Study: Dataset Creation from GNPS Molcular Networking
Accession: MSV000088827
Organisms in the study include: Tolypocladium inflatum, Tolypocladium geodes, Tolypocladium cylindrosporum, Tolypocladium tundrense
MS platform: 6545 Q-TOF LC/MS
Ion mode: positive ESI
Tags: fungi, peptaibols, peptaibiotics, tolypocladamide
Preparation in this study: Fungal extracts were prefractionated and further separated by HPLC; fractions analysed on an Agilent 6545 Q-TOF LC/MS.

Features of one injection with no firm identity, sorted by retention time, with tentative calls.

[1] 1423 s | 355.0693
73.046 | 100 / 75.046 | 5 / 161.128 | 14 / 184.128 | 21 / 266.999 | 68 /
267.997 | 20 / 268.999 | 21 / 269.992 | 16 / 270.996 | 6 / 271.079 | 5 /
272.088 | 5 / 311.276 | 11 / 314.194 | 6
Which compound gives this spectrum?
Reads as siloxane background ion.

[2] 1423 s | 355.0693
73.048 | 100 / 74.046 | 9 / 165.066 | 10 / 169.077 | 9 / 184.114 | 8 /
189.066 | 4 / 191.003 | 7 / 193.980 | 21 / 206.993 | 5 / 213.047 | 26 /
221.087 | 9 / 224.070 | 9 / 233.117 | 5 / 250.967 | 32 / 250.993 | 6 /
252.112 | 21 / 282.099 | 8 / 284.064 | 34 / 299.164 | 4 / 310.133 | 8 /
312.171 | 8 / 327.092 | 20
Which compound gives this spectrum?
Reads as siloxane background ion. A better scan would help confirm this.

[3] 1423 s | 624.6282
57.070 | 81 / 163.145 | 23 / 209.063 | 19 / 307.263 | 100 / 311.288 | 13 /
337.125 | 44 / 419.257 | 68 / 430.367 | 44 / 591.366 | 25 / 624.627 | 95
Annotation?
Ion formula probably C40H82NO3+.

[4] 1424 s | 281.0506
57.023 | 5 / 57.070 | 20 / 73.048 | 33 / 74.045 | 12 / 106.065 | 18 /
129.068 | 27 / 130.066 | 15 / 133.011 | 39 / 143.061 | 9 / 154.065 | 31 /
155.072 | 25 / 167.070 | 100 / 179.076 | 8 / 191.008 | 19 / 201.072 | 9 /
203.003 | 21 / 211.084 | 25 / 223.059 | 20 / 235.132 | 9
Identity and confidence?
Reads as siloxane background ion. A better scan would help confirm this.

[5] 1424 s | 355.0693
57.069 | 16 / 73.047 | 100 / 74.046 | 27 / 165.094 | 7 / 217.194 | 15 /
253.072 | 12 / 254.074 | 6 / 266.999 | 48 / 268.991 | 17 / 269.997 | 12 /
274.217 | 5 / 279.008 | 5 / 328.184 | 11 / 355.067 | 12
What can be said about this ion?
Reads as siloxane background ion.

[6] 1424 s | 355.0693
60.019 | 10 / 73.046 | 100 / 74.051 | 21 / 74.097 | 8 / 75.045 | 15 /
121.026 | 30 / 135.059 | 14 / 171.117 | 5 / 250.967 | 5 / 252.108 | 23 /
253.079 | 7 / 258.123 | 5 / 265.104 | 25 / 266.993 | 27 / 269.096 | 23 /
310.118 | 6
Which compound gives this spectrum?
Reads as siloxane background ion. A better scan would help confirm this.

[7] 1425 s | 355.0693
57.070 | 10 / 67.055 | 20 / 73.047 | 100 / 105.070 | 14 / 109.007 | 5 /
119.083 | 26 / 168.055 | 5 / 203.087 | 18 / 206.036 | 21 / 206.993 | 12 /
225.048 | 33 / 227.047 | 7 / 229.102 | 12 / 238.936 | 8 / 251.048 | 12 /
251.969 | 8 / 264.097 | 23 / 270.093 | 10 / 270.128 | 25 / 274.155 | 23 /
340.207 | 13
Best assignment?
Reads as siloxane background ion. A better scan would help confirm this.

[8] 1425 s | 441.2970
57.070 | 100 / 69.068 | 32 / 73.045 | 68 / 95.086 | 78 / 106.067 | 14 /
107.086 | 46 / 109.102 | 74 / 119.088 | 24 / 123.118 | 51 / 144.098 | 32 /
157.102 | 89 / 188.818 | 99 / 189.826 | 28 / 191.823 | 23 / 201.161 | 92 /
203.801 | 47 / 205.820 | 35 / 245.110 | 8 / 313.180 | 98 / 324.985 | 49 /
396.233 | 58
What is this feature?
Tentatively Maxacalcitol, C=C1C(=CC=C2CCCC3(C)C2CCC3C(C)OCCC(C)(C)O)CC(O)CC1O or a related isomer (C26H42O4, [M+Na]+).

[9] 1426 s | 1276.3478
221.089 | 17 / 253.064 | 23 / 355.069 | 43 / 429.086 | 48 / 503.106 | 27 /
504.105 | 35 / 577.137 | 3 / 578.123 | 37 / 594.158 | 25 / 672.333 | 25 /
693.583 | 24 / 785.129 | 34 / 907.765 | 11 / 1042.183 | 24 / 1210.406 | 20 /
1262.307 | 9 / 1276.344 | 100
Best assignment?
Reads as siloxane background ion. A better scan would help confirm this.

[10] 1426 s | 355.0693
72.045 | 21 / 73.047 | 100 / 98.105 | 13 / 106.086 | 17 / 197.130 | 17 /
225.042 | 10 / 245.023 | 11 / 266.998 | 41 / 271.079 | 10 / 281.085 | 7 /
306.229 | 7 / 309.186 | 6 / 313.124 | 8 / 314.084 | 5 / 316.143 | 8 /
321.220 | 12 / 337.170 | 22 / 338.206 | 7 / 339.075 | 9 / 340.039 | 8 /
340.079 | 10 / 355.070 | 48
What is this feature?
Reads as siloxane background ion. A better scan would help confirm this.

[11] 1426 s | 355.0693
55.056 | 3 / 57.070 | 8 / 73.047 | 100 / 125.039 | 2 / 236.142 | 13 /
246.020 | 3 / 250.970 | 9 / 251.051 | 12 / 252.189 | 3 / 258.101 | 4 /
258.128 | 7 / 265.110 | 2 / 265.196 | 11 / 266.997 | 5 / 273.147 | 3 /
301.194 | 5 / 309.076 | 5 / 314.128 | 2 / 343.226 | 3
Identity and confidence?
Reads as siloxane background ion. A better scan would help confirm this.

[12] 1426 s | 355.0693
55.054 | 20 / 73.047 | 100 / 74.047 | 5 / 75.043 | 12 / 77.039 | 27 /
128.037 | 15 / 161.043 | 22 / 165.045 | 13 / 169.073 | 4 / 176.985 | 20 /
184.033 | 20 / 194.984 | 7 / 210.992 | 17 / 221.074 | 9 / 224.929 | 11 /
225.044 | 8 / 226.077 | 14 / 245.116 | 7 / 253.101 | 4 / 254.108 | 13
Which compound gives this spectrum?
Reads as siloxane background ion. A better scan would help confirm this.

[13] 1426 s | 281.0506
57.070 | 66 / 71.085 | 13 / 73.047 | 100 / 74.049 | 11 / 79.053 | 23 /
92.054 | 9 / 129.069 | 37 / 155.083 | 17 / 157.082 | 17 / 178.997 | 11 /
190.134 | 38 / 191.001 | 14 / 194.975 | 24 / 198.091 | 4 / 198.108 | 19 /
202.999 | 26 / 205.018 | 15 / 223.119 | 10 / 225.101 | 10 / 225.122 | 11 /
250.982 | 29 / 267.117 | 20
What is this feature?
Reads as siloxane background ion. A better scan would help confirm this.

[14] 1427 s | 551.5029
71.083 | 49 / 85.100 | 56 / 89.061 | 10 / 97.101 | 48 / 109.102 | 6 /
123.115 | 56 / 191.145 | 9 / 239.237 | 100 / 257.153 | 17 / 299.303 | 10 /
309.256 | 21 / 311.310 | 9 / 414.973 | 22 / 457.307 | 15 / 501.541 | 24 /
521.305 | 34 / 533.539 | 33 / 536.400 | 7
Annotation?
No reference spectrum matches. No formula scored well. Fragments with one fitting formula: 109.102 C8H13+, 97.101 C7H13+, 85.100 C6H13+.

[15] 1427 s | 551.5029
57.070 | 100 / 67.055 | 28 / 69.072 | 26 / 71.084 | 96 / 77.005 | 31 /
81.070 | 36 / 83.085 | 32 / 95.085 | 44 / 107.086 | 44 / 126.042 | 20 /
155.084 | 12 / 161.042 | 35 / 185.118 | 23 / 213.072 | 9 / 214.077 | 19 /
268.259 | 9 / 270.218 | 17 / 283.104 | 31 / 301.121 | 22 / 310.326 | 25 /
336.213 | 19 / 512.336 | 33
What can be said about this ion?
Ion formula probably C35H67O4+.

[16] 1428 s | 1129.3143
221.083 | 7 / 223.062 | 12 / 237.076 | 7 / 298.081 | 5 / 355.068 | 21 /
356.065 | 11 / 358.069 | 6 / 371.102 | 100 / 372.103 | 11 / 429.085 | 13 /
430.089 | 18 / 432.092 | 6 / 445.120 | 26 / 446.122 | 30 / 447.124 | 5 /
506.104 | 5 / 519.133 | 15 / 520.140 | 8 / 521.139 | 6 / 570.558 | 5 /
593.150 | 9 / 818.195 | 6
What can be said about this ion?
Reads as siloxane background ion. A better scan would help confirm this.

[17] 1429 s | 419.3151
57.070 | 16 = C4H9+ / 58.073 | 10 / 71.086 | 100 = C5H11+ / 72.051 | 10 / 85.100 | 25 /
135.063 | 3 / 149.023 | 51 = C8H5O3+ / 157.102 | 2 / 167.037 | 4 / 168.035 | 7 /
202.082 | 9 / 253.039 | 5 / 304.145 | 2 / 308.163 | 8 / 321.186 | 11 /
359.167 | 9 / 376.256 | 15
Best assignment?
C26H43O4+; most likely C26H42O4 as [M+H]+. No structure assigned. Likely class: Benzene and substituted derivatives. A better scan would help confirm this.

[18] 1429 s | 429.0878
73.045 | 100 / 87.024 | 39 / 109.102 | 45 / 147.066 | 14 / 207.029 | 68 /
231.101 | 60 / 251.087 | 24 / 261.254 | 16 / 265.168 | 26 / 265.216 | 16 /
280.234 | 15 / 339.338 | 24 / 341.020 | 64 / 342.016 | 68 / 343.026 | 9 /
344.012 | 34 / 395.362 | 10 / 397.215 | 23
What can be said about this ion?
Reads as siloxane background ion. A better scan would help confirm this.

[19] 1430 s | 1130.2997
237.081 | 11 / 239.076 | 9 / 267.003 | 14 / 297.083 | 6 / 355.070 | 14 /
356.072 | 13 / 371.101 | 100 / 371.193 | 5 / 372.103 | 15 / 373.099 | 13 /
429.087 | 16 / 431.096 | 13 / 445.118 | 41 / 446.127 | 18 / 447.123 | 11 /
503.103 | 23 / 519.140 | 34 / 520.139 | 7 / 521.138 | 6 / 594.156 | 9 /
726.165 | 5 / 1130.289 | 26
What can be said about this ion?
Reads as siloxane background ion. A better scan would help confirm this.

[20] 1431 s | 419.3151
57.070 | 50 = C4H9+ / 69.058 | 17 / 71.086 | 100 = C5H11+ / 72.088 | 23 / 81.071 | 22 /
85.100 | 17 / 121.029 | 17 = C7H5O2+ / 121.101 | 16 = C9H13+ / 149.023 | 57 = C8H5O3+ / 166.031 | 12 /
186.034 | 13 / 233.043 | 5 / 237.066 | 18 / 245.138 | 4 / 262.097 | 3 /
283.152 | 15
Which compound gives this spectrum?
C26H43O4+; most likely C26H42O4 as [M+H]+. No structure assigned. Likely class: Benzene and substituted derivatives. A better scan would help confirm this.

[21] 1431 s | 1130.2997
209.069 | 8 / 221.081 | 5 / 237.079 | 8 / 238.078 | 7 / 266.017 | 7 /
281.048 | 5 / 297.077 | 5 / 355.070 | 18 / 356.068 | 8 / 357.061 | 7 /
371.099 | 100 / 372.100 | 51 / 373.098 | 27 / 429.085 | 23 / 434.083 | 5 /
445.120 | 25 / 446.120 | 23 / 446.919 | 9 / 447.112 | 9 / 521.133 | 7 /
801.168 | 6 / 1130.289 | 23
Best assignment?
Reads as siloxane background ion. A better scan would help confirm this.

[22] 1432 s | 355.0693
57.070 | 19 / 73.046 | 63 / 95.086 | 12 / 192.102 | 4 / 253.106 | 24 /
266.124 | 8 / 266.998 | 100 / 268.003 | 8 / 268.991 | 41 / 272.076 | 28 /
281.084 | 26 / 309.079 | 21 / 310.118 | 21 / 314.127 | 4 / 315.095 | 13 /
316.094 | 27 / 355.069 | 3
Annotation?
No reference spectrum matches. No formula scored well. Fragments with one fitting formula: 95.086 C7H11+, 57.070 C4H9+.
